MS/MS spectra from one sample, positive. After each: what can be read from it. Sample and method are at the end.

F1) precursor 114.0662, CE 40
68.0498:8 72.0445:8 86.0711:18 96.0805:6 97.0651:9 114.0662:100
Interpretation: C4H8N3O+; most likely C4H7N3O as [M+H]+. No structure assigned. Confidence 0.86. The spectrum may be mixed. RT = 4.7 min.
Ranked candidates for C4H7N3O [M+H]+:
Creatinine, Cn1cc(O)nc1N (0.24)
1-amino-4,6-dihydropyrimidin-5-one, NN1C=NCC(=O)C1 (0.03)
something else (0.73)
Assigned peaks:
72.0445 C3H6NO+
86.0711 C3H8N3+
114.0662 precursor

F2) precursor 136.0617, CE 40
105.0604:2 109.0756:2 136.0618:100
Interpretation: Best ion formula, uncertain: C5H6N5+. A better scan would help confirm this. RT = 4.8 min

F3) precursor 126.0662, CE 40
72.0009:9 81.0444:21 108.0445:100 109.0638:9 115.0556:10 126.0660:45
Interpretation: Best ion formula, uncertain: C5H8N3O+. A better scan would help confirm this. The spectrum may be mixed. RT = 4.8 min

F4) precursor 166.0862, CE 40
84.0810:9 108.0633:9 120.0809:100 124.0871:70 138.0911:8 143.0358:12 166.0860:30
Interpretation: [M+H]+ of C9H11NO2; a weak lead is Phenylalanine, NC(Cc1ccccc1)C(=O)O or something close to it. Confidence 0.70. The spectrum may be mixed. RT = 4.8 min.
Ranked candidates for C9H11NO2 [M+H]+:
Phenylalanine, NC(Cc1ccccc1)C(=O)O (0.45)
something else (0.55)
Assigned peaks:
84.0810 C5H10N+
120.0809 C8H10N+
138.0911 C8H12NO+
166.0860 precursor

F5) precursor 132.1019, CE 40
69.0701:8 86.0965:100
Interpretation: [M+H]+ of C6H13NO2; a weak lead is Isoleucine, CCC(C)C(N)C(=O)O or something close to it. Class: Carboxylic acids and derivatives. Confidence 0.53. RT = 4.8 min.
Ranked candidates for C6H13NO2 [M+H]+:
Isoleucine, CCC(C)C(N)C(=O)O (0.32)
Leucine, CC(C)CC(N)C(=O)O (0.09)
Norleucine, CCCCC(N)C(=O)O (0.03)
something else (0.56)
Assigned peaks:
69.0701 C5H9+
86.0965 C5H12N+

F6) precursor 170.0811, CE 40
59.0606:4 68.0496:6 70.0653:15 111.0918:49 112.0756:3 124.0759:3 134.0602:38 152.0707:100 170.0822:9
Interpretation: Likely pyridoxine, Cc1ncc(CO)c(CO)c1O or a close isomer (C8H11NO3, [M+H]+). Class: Pyridines and derivatives. Confidence 0.84. RT = 4.9 min.
Ranked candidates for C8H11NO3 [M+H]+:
pyridoxine, Cc1ncc(CO)c(CO)c1O (0.45)
something else (0.55)
Assigned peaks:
68.0496 C4H6N+
70.0653 C4H8N+
134.0602 C8H8NO+
152.0707 C8H10NO2+
170.0822 precursor

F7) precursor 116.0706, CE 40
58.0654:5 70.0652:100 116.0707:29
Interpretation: Likely Proline, O=C(O)C1CCCN1 or a close isomer (C5H9NO2, [M+H]+). Class: Carboxylic acids and derivatives. Confidence 0.84. RT = 4.9 min.
Ranked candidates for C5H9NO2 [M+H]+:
Proline, O=C(O)C1CCCN1 (0.49)
something else (0.51)
Assigned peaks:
58.0654 C3H8N+
70.0652 C4H8N+
116.0707 precursor

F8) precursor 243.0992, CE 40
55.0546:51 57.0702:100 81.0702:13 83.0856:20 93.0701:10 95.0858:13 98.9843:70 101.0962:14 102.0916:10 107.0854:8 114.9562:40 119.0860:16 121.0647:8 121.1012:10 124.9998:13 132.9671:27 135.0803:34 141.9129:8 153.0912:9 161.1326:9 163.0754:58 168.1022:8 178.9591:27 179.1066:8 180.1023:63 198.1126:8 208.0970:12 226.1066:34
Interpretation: C8H20O6P+; most likely C8H19O6P as [M+H]+. No structure assigned. RT = 4.9 min

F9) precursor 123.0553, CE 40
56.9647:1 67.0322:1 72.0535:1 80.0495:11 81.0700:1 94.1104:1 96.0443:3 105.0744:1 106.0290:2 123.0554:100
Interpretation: Likely Nicotinamide, NC(=O)c1cccnc1 (C6H6N2O, [M+H]+). Class: Pyridines and derivatives. Confidence 0.89. RT = 4.9 min.
Ranked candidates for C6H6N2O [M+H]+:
Nicotinamide, NC(=O)c1cccnc1 (0.89)
something else (0.11)
Assigned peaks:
80.0495 C5H6N+
96.0443 C5H6NO+
106.0290 C6H4NO+
123.0554 precursor

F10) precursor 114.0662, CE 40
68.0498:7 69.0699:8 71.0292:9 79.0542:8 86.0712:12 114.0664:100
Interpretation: C4H8N3O+; most likely C4H7N3O as [M+H]+. No structure assigned. The spectrum may be mixed. RT = 4.9 min

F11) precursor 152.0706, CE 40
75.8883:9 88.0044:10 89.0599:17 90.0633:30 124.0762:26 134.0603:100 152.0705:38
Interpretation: Ion formula C8H10NO2+; adduct and structure open. Confidence 1.00. The spectrum may be mixed. RT = 4.9 min.
Ranked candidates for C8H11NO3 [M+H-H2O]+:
pyridoxine, Cc1ncc(CO)c(CO)c1O (0.30)
something else (0.70)
Assigned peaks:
124.0762 C7H10NO+
134.0603 C8H8NO+
152.0705 precursor

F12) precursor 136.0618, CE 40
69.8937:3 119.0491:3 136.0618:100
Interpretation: Ion formula C5H6N5+; adduct and structure open. A better scan would help confirm this. RT = 5.0 min

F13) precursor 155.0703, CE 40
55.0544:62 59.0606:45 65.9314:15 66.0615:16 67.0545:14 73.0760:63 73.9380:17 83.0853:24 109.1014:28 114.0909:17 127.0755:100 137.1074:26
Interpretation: Best ion formula, uncertain: C8H11O3+. The spectrum may be mixed. RT = 5.0 min

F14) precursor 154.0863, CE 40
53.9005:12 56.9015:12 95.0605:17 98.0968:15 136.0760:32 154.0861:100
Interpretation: C8H12NO2+; most likely C8H11NO2 as [M+H]+. No structure assigned. Confidence 0.79. RT = 5.0 min.
Ranked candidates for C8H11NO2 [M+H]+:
4-Deoxypyridoxine, Cc1ncc(CO)c(C)c1O (0.24)
4-amino-1-methyl-8-oxabicyclo[3.2.1]oct-3-en-2-one, CC12CCC(O1)C(N)=CC2=O (0.03)
something else (0.73)
Assigned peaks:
98.0968 C6H12N+
136.0760 C8H10NO+
154.0861 precursor

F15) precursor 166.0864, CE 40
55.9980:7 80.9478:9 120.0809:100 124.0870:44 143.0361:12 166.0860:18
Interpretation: C9H12NO2+; most likely C9H11NO2 as [M+H]+. No structure assigned. Confidence 0.85. The spectrum may be mixed. RT = 5.0 min.
Ranked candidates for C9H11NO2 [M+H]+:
Phenylalanine, NC(Cc1ccccc1)C(=O)O (0.30)
something else (0.70)
Assigned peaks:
120.0809 C8H10N+
166.0860 precursor

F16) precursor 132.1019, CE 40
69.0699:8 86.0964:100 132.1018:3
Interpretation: C6H14NO2+; most likely C6H13NO2 as [M+H]+. No structure assigned. Class: Carboxylic acids and derivatives. Confidence 0.78. RT = 5.0 min.
Ranked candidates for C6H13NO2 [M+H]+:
Leucine, CC(C)CC(N)C(=O)O (0.36)
Isoleucine, CCC(C)C(N)C(=O)O (0.07)
Norleucine, CCCCC(N)C(=O)O (0.03)
something else (0.54)
Assigned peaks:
69.0699 C5H9+
86.0964 C5H12N+
132.1018 precursor

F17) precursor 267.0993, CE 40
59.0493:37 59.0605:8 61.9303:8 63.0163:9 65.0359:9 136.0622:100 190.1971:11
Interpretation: Low-mass fragments fit 59.0605 C2H7N2+, 59.0493 C3H7O+. Ranked ion formulas (unconfirmed): C13H11N6O+, score 0.71. The first would be C13H10N6O as [M+H]+. The spectrum may be mixed. RT = 5.0 min

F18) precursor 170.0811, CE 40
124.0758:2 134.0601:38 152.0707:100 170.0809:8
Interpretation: Likely pyridoxine, Cc1ncc(CO)c(CO)c1O or a close isomer (C8H11NO3, [M+H]+). Class: Pyridines and derivatives. Confidence 0.85. RT = 5.1 min.
Ranked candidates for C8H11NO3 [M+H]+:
pyridoxine, Cc1ncc(CO)c(CO)c1O (0.46)
something else (0.54)
Assigned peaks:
134.0601 C8H8NO+
152.0707 C8H10NO2+
170.0809 precursor

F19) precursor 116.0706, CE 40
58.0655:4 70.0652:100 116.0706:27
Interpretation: Likely Proline, O=C(O)C1CCCN1 or a close isomer (C5H9NO2, [M+H]+). Class: Carboxylic acids and derivatives. Confidence 0.84. RT = 5.1 min.
Ranked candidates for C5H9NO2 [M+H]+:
Proline, O=C(O)C1CCCN1 (0.49)
something else (0.51)
Assigned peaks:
70.0652 C4H8N+
116.0706 precursor

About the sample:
Organism: Mus musculus
Acquired on: Thermo Q Exactive Plus Orbitrap
Preparation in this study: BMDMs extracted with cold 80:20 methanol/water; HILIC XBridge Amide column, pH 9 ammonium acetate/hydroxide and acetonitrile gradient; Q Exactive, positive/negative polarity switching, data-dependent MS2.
Genotype: wild type
Material: bone marrow-derived macrophages
Treatment: untreated
Sample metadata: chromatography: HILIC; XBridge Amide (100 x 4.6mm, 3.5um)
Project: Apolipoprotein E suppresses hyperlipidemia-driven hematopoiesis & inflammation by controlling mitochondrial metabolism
